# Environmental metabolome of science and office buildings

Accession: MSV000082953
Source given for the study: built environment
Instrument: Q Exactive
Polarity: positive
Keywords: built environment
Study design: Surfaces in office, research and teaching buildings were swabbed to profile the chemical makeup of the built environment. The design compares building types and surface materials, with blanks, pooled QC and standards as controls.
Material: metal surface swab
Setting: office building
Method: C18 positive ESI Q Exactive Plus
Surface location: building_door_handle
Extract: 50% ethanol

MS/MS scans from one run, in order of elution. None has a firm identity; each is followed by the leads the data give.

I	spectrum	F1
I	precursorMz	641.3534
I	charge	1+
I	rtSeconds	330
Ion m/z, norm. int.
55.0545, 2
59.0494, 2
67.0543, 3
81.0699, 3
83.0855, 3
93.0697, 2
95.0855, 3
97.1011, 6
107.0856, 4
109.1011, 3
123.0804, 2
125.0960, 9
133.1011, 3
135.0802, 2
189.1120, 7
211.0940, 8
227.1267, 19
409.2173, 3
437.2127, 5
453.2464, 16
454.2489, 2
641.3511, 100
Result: Small ions: 135.0802 C9H11O+, 133.1011 C10H13+, 125.0960 C8H13O+, 123.0804 C8H11O+, 109.1011 C8H13+, 107.0856 C8H11+, 97.1011 C7H13+, 95.0855 C7H11+, 93.0697 C7H9+, 83.0855 C6H11+, 81.0699 C6H9+, 67.0543 C5H7+, 59.0494 C3H7O+, 55.0545 C4H7+.

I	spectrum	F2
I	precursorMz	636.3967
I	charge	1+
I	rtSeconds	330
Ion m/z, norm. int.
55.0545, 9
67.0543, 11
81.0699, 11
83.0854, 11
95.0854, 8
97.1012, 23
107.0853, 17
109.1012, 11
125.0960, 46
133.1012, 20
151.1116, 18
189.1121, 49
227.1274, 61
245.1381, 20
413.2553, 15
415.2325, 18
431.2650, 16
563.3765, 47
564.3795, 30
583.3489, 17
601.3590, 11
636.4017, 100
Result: Precursor loses H2O + NH3 to 601.3590. Small ions: 151.1116 C10H15O+, 133.1012 C10H13+, 125.0960 C8H13O+, 109.1012 C8H13+, 107.0853 C8H11+, 97.1012 C7H13+, 95.0854 C7H11+, 83.0854 C6H11+, 81.0699 C6H9+, 67.0543 C5H7+, 55.0545 C4H7+. Ranked ion formulas (unconfirmed): C31H58NO12+ (score 0.10, explains 90%).

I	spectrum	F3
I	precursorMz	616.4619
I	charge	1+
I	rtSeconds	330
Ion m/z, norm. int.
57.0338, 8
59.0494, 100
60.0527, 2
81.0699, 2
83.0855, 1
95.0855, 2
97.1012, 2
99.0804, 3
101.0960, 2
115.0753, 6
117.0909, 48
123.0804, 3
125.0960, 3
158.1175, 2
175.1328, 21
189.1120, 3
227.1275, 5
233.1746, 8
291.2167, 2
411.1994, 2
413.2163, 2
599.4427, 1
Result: Likely PPG (10), CC(O)COC(C)COC(C)COC(C)COC(C)COC(C)COC(C)COC(C)COC(C)COC(C)CO (C30H62O11, [M+NH4]+). Class: Organooxygen compounds.
Structure candidates for C30H62O11 [M+NH4]+, most likely first: PPG (10), CC(O)COC(C)COC(C)COC(C)COC(C)COC(C)COC(C)COC(C)COC(C)COC(C)CO: 80%; CC(O)COC(C)COC(C)COC(C)COC(C)COCC(C)OCC(C)OCC(C)OCC(C)OCC(C)O: 6%; other: 14%
Assigned peaks: 233.1746 C12H25O4+; 227.1275 C12H19O4+; 175.1328 C9H19O3+; 117.0909 C6H13O2+; 115.0753 C6H11O2+; 59.0494 C3H7O+; 57.0338 C3H5O+

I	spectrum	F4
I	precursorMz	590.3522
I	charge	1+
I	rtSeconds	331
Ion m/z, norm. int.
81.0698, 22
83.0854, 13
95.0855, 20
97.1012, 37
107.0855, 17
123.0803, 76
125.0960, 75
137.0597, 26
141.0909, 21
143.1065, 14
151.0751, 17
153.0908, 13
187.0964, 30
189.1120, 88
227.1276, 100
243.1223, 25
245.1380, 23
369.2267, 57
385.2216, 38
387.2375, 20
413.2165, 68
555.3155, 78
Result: Tentative composition C29H52NO11+.
Assigned peaks: 555.3155 C29H47O10+ loss of H2O + NH3; 413.2165 C21H33O8+; 387.2375 C20H35O7+; 385.2216 C20H33O7+; 369.2267 C20H33O6+; 245.1380 C12H21O5+; 243.1223 C12H19O5+; 227.1276 C12H19O4+; 189.1120 C9H17O4+; 187.0964 C9H15O4+; 153.0908 C9H13O2+; 151.0751 C9H11O2+; 143.1065 C8H15O2+; 141.0909 C8H13O2+; 137.0597 C8H9O2+; 125.0960 C8H13O+; 123.0803 C8H11O+; 107.0855 C8H11+; 97.1012 C7H13+; 95.0855 C7H11+; 83.0854 C6H11+; 81.0698 C6H9+

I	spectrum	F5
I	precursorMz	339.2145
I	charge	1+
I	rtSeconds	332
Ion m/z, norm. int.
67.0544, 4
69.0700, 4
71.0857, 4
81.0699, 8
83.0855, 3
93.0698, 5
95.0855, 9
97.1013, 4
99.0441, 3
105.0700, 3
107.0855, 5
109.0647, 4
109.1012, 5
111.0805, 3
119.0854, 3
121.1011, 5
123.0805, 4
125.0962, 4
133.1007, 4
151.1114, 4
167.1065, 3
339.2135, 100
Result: Likely formula C17H32O5 ([M+Na]+, ion C17H32NaO5+). Another ion of the same compound would help confirm this.
Assigned peaks: 339.2135 precursor; 167.1065 C10H15O2+; 151.1114 C10H15O+; 133.1007 C10H13+; 125.0962 C8H13O+; 123.0805 C8H11O+; 121.1011 C9H13+; 119.0854 C9H11+; 111.0805 C7H11O+; 109.1012 C8H13+; 109.0647 C7H9O+; 107.0855 C8H11+; 105.0700 C8H9+; 99.0441 C5H7O2+; 97.1013 C7H13+; 95.0855 C7H11+; 93.0698 C7H9+; 83.0855 C6H11+; 81.0699 C6H9+; 71.0857 C5H11+; 69.0700 C5H9+; 67.0544 C5H7+

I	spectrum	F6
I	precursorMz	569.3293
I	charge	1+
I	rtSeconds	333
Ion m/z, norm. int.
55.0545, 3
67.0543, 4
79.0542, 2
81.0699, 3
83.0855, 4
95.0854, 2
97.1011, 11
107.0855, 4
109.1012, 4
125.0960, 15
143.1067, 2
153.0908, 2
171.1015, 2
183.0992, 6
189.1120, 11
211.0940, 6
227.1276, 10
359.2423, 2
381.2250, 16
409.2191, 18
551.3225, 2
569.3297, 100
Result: Tentative composition C28H50NaO10+.
Assigned peaks: 569.3297 precursor; 409.2191 C20H34NaO7+; 381.2250 C19H34NaO6+; 359.2423 C19H35O6+; 227.1276 C12H19O4+; 211.0940 C9H16NaO4+; 189.1120 C9H17O4+; 183.0992 C8H16NaO3+; 171.1015 C9H15O3+; 153.0908 C9H13O2+; 143.1067 C8H15O2+; 125.0960 C8H13O+; 109.1012 C8H13+; 107.0855 C8H11+; 97.1011 C7H13+; 95.0854 C7H11+; 83.0855 C6H11+; 81.0699 C6H9+; 79.0542 C6H7+; 67.0543 C5H7+; 55.0545 C4H7+

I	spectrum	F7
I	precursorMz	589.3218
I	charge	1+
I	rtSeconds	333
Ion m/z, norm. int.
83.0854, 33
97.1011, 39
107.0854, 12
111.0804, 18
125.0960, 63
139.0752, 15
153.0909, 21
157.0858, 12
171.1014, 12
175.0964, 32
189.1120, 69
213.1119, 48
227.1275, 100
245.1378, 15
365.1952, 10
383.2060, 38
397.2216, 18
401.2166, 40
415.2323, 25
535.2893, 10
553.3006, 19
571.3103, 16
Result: Tentative composition C29H49O12+.
Assigned peaks: 571.3103 C29H47O11+ loss of H2O; 553.3006 C29H45O10+ loss of 2 H2O; 535.2893 C29H43O9+ loss of 3 H2O; 415.2323 C21H35O8+; 401.2166 C20H33O8+; 397.2216 C21H33O7+; 383.2060 C20H31O7+; 365.1952 C20H29O6+; 245.1378 C12H21O5+; 227.1275 C12H19O4+; 213.1119 C11H17O4+; 189.1120 C9H17O4+; 175.0964 C8H15O4+; 171.1014 C9H15O3+; 157.0858 C8H13O3+; 153.0909 C9H13O2+; 139.0752 C8H11O2+; 125.0960 C8H13O+; 111.0804 C7H11O+; 107.0854 C8H11+; 97.1011 C7H13+; 83.0854 C6H11+

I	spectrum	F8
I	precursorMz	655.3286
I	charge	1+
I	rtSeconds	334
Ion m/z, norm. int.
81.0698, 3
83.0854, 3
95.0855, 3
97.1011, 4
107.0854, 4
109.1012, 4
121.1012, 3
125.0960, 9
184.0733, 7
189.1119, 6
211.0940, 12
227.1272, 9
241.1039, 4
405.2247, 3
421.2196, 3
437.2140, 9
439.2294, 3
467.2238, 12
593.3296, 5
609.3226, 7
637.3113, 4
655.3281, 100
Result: Precursor loses CH2O2 to 609.3226. Small ions: 125.0960 C8H13O+, 121.1012 C9H13+, 109.1012 C8H13+, 107.0854 C8H11+, 97.1011 C7H13+, 95.0855 C7H11+, 83.0854 C6H11+, 81.0698 C6H9+.

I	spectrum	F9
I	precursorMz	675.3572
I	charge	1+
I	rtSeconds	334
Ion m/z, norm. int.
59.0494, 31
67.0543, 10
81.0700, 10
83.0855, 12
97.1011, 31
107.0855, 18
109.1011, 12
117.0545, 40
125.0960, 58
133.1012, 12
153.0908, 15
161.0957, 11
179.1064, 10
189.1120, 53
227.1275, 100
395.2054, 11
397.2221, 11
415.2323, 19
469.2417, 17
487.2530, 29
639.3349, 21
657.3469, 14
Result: Likely formula C33H54O14 ([M+H]+, ion C33H55O14+). A better scan would help confirm this.
Assigned peaks: 657.3469 C33H53O13+ loss of H2O; 639.3349 C33H51O12+ loss of 2 H2O; 487.2530 C24H39O10+; 469.2417 C24H37O9+; 415.2323 C21H35O8+; 397.2221 C21H33O7+; 395.2054 C21H31O7+; 227.1275 C12H19O4+; 189.1120 C9H17O4+; 179.1064 C11H15O2+; 161.0957 C11H13O+; 153.0908 C9H13O2+; 133.1012 C10H13+; 125.0960 C8H13O+; 117.0545 C5H9O3+; 109.1011 C8H13+; 107.0855 C8H11+; 97.1011 C7H13+; 83.0855 C6H11+; 81.0700 C6H9+; 67.0543 C5H7+; 59.0494 C3H7O+

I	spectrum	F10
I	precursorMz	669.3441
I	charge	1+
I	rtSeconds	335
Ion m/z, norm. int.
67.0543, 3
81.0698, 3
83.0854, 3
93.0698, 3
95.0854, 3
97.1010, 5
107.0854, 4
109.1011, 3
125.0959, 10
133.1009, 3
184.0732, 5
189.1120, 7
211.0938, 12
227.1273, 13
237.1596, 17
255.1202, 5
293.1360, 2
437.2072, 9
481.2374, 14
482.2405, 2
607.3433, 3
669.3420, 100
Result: Likely formula C32H54O13 ([M+Na]+, ion C32H54NaO13+). Another ion of the same compound would help confirm this.
Assigned peaks: 669.3420 precursor; 607.3433 C31H52NaO10+ loss of CH2O3; 293.1360 C14H22NaO5+; 255.1202 C11H20NaO5+; 227.1273 C12H19O4+; 211.0938 C9H16NaO4+; 189.1120 C9H17O4+; 184.0732 C9H12O4+•; 133.1009 C10H13+; 125.0959 C8H13O+; 109.1011 C8H13+; 107.0854 C8H11+; 97.1010 C7H13+; 95.0854 C7H11+; 93.0698 C7H9+; 83.0854 C6H11+; 81.0698 C6H9+; 67.0543 C5H7+

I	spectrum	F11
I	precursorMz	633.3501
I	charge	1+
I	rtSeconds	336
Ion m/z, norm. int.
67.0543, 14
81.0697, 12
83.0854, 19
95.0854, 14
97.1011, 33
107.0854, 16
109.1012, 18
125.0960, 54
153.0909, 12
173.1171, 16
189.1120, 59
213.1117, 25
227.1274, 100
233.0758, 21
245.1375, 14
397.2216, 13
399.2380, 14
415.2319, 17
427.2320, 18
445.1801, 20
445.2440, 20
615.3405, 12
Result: Precursor loses H2O to 615.3405. Small ions: 173.1171 C9H17O3+, 125.0960 C8H13O+, 109.1012 C8H13+, 107.0854 C8H11+, 97.1011 C7H13+, 95.0854 C7H11+, 83.0854 C6H11+, 81.0697 C6H9+, 67.0543 C5H7+. Ranked ion formulas (unconfirmed): C30H54N2O10P+ (score 0.12, explains 100%); C35H50N2NaO7+ (score 0.08, explains 95%).

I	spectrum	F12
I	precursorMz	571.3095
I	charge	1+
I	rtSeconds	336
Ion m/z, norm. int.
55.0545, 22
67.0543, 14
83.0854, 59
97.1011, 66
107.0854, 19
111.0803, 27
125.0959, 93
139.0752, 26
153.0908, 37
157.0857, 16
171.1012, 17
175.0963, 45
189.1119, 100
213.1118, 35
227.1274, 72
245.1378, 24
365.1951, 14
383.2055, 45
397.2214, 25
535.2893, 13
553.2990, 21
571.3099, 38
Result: Likely formula C29H46O11 ([M+H]+, ion C29H47O11+).
Assigned peaks: 571.3099 precursor; 553.2990 C29H45O10+ loss of H2O; 535.2893 C29H43O9+ loss of 2 H2O; 397.2214 C21H33O7+; 383.2055 C20H31O7+; 365.1951 C20H29O6+; 245.1378 C12H21O5+; 227.1274 C12H19O4+; 213.1118 C11H17O4+; 189.1119 C9H17O4+; 175.0963 C8H15O4+; 171.1012 C9H15O3+; 157.0857 C8H13O3+; 153.0908 C9H13O2+; 139.0752 C8H11O2+; 125.0959 C8H13O+; 111.0803 C7H11O+; 107.0854 C8H11+; 97.1011 C7H13+; 83.0854 C6H11+; 67.0543 C5H7+; 55.0545 C4H7+

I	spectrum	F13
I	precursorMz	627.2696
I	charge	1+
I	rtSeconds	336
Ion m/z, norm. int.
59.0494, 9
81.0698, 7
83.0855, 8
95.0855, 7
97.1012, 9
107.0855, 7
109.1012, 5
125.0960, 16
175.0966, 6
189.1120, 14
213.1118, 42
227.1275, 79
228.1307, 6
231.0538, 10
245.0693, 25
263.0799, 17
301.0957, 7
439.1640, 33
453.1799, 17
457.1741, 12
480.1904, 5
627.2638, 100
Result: Small ions: 125.0960 C8H13O+, 109.1012 C8H13+, 107.0855 C8H11+, 97.1012 C7H13+, 95.0855 C7H11+, 83.0855 C6H11+, 81.0698 C6H9+, 59.0494 C3H7O+.

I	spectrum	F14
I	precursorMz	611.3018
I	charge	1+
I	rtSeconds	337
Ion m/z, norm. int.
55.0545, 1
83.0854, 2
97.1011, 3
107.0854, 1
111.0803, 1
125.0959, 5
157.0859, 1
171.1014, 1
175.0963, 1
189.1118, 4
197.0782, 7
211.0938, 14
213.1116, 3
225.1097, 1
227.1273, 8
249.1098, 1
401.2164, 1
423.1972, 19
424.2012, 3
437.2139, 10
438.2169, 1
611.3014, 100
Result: Tentative composition C29H48NaO12+.
Assigned peaks: 611.3014 precursor; 437.2139 C21H34NaO8+; 423.1972 C20H32NaO8+; 401.2164 C20H33O8+; 249.1098 C12H18NaO4+; 227.1273 C12H19O4+; 213.1116 C11H17O4+; 211.0938 C9H16NaO4+; 197.0782 C8H14NaO4+; 189.1118 C9H17O4+; 175.0963 C8H15O4+; 171.1014 C9H15O3+; 157.0859 C8H13O3+; 125.0959 C8H13O+; 111.0803 C7H11O+; 107.0854 C8H11+; 97.1011 C7H13+; 83.0854 C6H11+

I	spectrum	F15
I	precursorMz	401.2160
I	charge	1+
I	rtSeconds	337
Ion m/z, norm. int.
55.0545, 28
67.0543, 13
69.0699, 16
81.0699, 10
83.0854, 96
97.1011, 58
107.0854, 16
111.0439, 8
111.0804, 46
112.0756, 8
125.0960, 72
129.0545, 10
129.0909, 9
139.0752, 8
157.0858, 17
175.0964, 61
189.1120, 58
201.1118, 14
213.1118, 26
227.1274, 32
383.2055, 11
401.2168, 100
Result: Tentative composition C20H33O8+.
Assigned peaks: 401.2168 precursor; 383.2055 C20H31O7+ loss of H2O; 227.1274 C12H19O4+; 213.1118 C11H17O4+; 201.1118 C10H17O4+; 189.1120 C9H17O4+; 175.0964 C8H15O4+; 157.0858 C8H13O3+; 139.0752 C8H11O2+; 129.0909 C7H13O2+; 129.0545 C6H9O3+; 125.0960 C8H13O+; 111.0804 C7H11O+; 111.0439 C6H7O2+; 107.0854 C8H11+; 97.1011 C7H13+; 83.0854 C6H11+; 81.0699 C6H9+; 69.0699 C5H9+; 67.0543 C5H7+; 55.0545 C4H7+

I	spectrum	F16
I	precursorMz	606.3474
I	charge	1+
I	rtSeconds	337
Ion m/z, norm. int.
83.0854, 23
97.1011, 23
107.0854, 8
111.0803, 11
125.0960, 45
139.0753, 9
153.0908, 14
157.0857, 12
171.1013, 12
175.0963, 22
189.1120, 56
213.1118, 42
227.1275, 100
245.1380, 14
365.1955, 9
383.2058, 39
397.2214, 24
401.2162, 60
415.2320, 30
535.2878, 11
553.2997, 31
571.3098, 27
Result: Tentative composition C29H52NO12+.
Assigned peaks: 571.3098 C29H47O11+ loss of H2O + NH3; 553.2997 C29H45O10+ loss of 2 H2O + NH3; 535.2878 C29H43O9+ loss of H9NO3; 415.2320 C21H35O8+; 401.2162 C20H33O8+; 397.2214 C21H33O7+; 383.2058 C20H31O7+; 245.1380 C12H21O5+; 227.1275 C12H19O4+; 213.1118 C11H17O4+; 189.1120 C9H17O4+; 175.0963 C8H15O4+; 171.1013 C9H15O3+; 157.0857 C8H13O3+; 153.0908 C9H13O2+; 139.0753 C8H11O2+; 125.0960 C8H13O+; 111.0803 C7H11O+; 107.0854 C8H11+; 97.1011 C7H13+; 83.0854 C6H11+

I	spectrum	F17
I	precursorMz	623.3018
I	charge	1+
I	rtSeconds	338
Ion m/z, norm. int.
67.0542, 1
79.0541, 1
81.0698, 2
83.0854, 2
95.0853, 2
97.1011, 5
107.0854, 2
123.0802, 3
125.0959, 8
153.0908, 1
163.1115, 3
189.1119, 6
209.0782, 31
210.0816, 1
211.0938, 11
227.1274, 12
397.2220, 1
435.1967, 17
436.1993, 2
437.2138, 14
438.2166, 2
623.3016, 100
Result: Tentative composition C30H48NaO12+.
Assigned peaks: 623.3016 precursor; 437.2138 C21H34NaO8+; 397.2220 C21H33O7+; 227.1274 C12H19O4+; 211.0938 C9H16NaO4+; 209.0782 C9H14NaO4+; 189.1119 C9H17O4+; 163.1115 C11H15O+; 153.0908 C9H13O2+; 125.0959 C8H13O+; 123.0802 C8H11O+; 107.0854 C8H11+; 97.1011 C7H13+; 95.0853 C7H11+; 83.0854 C6H11+; 81.0698 C6H9+; 79.0541 C6H7+; 67.0542 C5H7+

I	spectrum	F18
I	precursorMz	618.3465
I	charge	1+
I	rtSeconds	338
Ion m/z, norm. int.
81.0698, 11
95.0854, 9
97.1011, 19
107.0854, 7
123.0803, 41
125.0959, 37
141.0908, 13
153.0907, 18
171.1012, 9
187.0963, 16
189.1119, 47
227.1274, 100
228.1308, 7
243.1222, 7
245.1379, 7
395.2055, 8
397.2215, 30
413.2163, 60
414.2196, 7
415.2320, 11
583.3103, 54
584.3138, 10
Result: Tentative composition C30H52NO12+. Another ion of the same compound would help confirm this.
Assigned peaks: 583.3103 C30H47O11+ loss of H2O + NH3; 415.2320 C21H35O8+; 413.2163 C21H33O8+; 397.2215 C21H33O7+; 395.2055 C21H31O7+; 245.1379 C12H21O5+; 243.1222 C12H19O5+; 227.1274 C12H19O4+; 189.1119 C9H17O4+; 187.0963 C9H15O4+; 171.1012 C9H15O3+; 153.0907 C9H13O2+; 141.0908 C8H13O2+; 125.0959 C8H13O+; 123.0803 C8H11O+; 107.0854 C8H11+; 97.1011 C7H13+; 95.0854 C7H11+; 81.0698 C6H9+

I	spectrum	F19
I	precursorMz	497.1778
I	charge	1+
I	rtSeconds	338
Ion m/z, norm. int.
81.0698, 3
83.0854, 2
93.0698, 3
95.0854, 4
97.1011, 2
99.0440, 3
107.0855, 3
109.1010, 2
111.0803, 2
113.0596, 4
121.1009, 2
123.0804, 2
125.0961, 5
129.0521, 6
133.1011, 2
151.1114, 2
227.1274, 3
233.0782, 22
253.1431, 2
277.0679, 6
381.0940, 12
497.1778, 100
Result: Tentative composition C25H30NaO9+. A better scan would help confirm this.
Assigned peaks: 497.1778 precursor; 381.0940 C19H18NaO7+; 277.0679 C12H14NaO6+; 253.1431 C14H21O4+; 233.0782 C11H14NaO4+; 227.1274 C12H19O4+; 151.1114 C10H15O+; 133.1011 C10H13+; 129.0521 C4H10NaO3+; 125.0961 C8H13O+; 123.0804 C8H11O+; 121.1009 C9H13+; 113.0596 C6H9O2+; 111.0803 C7H11O+; 109.1010 C8H13+; 107.0855 C8H11+; 99.0440 C5H7O2+; 97.1011 C7H13+; 95.0854 C7H11+; 93.0698 C7H9+; 83.0854 C6H11+; 81.0698 C6H9+

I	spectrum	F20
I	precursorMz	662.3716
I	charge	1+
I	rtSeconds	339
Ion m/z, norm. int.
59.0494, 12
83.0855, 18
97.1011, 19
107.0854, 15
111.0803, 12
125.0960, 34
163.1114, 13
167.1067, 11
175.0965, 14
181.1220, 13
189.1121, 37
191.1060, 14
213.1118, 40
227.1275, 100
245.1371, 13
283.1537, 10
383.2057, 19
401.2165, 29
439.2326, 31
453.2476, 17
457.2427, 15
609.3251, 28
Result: Tentative composition C32H56NO13+.
Assigned peaks: 609.3251 C32H49O11+ loss of 2 H2O + NH3; 457.2427 C23H37O9+; 453.2476 C24H37O8+; 439.2326 C23H35O8+; 401.2165 C20H33O8+; 383.2057 C20H31O7+; 283.1537 C15H23O5+; 227.1275 C12H19O4+; 213.1118 C11H17O4+; 191.1060 C12H15O2+; 189.1121 C9H17O4+; 181.1220 C11H17O2+; 175.0965 C8H15O4+; 167.1067 C10H15O2+; 163.1114 C11H15O+; 125.0960 C8H13O+; 111.0803 C7H11O+; 107.0854 C8H11+; 97.1011 C7H13+; 83.0855 C6H11+; 59.0494 C3H7O+

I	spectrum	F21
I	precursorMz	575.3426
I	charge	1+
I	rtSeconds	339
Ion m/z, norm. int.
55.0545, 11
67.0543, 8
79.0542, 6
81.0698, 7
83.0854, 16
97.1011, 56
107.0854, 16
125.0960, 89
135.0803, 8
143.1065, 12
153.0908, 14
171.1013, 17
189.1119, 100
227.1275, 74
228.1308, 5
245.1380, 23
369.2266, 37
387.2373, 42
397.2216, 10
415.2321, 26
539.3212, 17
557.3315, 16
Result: Tentative composition C29H51O11+.
Assigned peaks: 557.3315 C29H49O10+ loss of H2O; 539.3212 C29H47O9+ loss of 2 H2O; 415.2321 C21H35O8+; 397.2216 C21H33O7+; 387.2373 C20H35O7+; 369.2266 C20H33O6+; 245.1380 C12H21O5+; 227.1275 C12H19O4+; 189.1119 C9H17O4+; 171.1013 C9H15O3+; 153.0908 C9H13O2+; 143.1065 C8H15O2+; 135.0803 C9H11O+; 125.0960 C8H13O+; 107.0854 C8H11+; 97.1011 C7H13+; 83.0854 C6H11+; 81.0698 C6H9+; 79.0542 C6H7+; 67.0543 C5H7+; 55.0545 C4H7+

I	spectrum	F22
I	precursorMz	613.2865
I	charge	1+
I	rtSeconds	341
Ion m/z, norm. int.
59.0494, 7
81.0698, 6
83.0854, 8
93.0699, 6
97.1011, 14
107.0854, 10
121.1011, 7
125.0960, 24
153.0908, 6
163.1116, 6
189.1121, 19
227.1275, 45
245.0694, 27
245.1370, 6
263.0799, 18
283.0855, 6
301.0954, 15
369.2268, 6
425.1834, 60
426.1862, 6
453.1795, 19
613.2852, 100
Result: Small ions: 163.1116 C11H15O+, 125.0960 C8H13O+, 121.1011 C9H13+, 107.0854 C8H11+, 97.1011 C7H13+, 93.0699 C7H9+, 83.0854 C6H11+, 81.0698 C6H9+, 59.0494 C3H7O+.
